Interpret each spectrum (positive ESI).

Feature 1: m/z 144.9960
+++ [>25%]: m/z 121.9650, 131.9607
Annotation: Reads as inorganic or metal-containing ion. Retention time: 621 s.

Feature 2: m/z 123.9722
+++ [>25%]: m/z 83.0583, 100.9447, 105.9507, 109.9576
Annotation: Reads as inorganic or metal-containing ion. Retention time: 624 s.

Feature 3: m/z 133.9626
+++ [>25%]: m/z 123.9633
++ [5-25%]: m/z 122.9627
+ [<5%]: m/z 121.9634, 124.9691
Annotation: Reads as inorganic or metal-containing ion. This scan alone may not settle the call. Retention time: 624 s.

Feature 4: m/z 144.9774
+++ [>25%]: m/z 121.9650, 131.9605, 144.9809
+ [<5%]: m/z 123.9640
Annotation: Reads as inorganic or metal-containing ion. Retention time: 626 s.

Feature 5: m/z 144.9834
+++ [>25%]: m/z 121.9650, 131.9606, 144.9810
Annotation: Reads as inorganic or metal-containing ion. Retention time: 626 s.

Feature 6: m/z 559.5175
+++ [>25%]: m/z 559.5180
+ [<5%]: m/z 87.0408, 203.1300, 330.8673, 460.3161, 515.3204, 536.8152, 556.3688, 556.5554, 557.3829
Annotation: Ion formula probably C34H68N2NaO2+. This ion alone may not settle the call. Retention time: 627 s.

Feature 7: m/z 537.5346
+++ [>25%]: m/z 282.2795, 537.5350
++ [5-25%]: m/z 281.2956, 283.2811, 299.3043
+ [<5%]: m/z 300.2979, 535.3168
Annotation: [M+H]+ of C34H68N2O2; a weak lead is N-[2-(hexadecanoylamino)ethyl]hexadecanamide, CCCCCCCCCCCCCCCC(=O)NCCNC(=O)CCCCCCCCCCCCCCC or something close to it. This scan alone may not settle the call. Retention time: 628 s.
Ranked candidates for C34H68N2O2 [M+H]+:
  N-[2-(hexadecanoylamino)ethyl]hexadecanamide, CCCCCCCCCCCCCCCC(=O)NCCNC(=O)CCCCCCCCCCCCCCC, p=0.53
  none of these, p=0.47
Peaks:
  281.2956: C18H37N2+
  282.2795: C18H36NO+
  299.3043: C18H39N2O+
  537.5350: C34H69N2O2+ precursor

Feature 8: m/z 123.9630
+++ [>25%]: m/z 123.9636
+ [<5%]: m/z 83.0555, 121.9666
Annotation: Reads as inorganic or metal-containing ion. This scan alone may not settle the call. Retention time: 628 s.

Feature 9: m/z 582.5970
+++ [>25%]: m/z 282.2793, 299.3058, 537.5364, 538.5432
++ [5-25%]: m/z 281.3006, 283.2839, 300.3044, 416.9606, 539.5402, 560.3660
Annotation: Likely N-[2-(hexadecanoylamino)ethyl]octadecanamide, CCCCCCCCCCCCCCCCCC(=O)NCCNC(=O)CCCCCCCCCCCCCCC or a close isomer (C36H72N2O2, [M+NH4]+). Retention time: 629 s.
Ranked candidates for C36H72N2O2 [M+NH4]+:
  N-[2-(hexadecanoylamino)ethyl]octadecanamide, CCCCCCCCCCCCCCCCCC(=O)NCCNC(=O)CCCCCCCCCCCCCCC, p=0.70
  none of these, p=0.30
Peaks:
  282.2793: C18H36NO+
  299.3058: C18H39N2O+
  537.5364: C34H69N2O2+

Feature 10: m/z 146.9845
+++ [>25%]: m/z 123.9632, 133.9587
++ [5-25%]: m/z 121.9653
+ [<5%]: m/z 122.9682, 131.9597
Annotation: Reads as inorganic or metal-containing ion. Retention time: 629 s.

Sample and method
Source: Homo sapiens
MS platform: maXis impact HD
Extract: 90% ethanol-water
Material: stool (fecal swab)
Method: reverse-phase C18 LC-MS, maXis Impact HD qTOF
Project: American Gut Phase 1 - Metabolomics
Keywords: human, stool, fecal, metabolome
